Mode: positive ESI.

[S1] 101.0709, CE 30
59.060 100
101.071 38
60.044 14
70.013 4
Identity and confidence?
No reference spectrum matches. Formula candidates: C4H9N2O+, score 0.83. The first would be C4H8N2O as [M+H]+. Assuming C4H9N2O+: fragment formulas: 60.044 C2H6NO+, 59.060 C2H7N2+. Neutral losses: C2H2O to 59.060. The spectrum may be mixed. RT = 5.2 min

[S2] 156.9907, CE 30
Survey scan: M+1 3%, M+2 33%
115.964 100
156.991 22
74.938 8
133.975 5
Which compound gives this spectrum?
Reads as inorganic or metal-containing ion. RT = 5.2 min

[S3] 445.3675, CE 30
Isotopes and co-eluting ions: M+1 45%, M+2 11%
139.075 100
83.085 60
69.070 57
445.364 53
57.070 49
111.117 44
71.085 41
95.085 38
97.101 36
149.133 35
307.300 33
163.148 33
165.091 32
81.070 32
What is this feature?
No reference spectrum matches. No formula scored well. Fragments with one fitting formula: 163.148 C12H19+, 149.133 C11H17+, 111.117 C8H15+, 97.101 C7H13+, 95.085 C7H11+, 83.085 C6H11+, 81.070 C6H9+, 71.085 C5H11+, 69.070 C5H9+, 57.070 C4H9+. RT = 5.2 min

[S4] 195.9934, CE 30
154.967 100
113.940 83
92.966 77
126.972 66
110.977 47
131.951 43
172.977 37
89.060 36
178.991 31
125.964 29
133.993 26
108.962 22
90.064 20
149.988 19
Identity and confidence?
Reads as inorganic or metal-containing ion. RT = 5.2 min

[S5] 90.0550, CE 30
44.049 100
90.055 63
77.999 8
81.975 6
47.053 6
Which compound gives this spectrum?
Likely formula C3H7NO2 ([M+H]+, ion C3H8NO2+). The spectrum may be mixed. RT = 5.2 min.
Ranked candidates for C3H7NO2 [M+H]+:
Alanine, CC(N)C(=O)O: 27%
Sarcosine, CNCC(=O)O: 3%
other: 70%
Peaks:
44.049: C2H6N+ loss of CH2O2
90.055: precursor

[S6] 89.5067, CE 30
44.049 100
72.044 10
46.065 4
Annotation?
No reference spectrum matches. No formula scored well. The spectrum may be mixed. RT = 5.2 min

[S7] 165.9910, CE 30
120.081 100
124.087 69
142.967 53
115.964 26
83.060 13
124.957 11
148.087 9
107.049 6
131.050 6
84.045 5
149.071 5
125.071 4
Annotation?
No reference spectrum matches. No formula scored well. RT = 5.2 min

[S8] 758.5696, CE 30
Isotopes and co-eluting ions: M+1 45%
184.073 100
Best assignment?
Likely formula C42H80NO8P ([M+H]+, ion C42H81NO8P+). Class: Glycerophospholipids. RT = 5.2 min.
Peaks:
184.073: C5H15NO4P+

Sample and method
Organism or sample type: Lacticaseibacillus casei
Acquired on: Thermo Orbitrap Exploris 120
Sample: material: bacterial cells; treatment: hydrogen peroxide oxidative stress; method: positive ion mode, reversed phase; medium: MRS; time: 2 hours; genotype: wild type; dose: 1.5 mM
Study: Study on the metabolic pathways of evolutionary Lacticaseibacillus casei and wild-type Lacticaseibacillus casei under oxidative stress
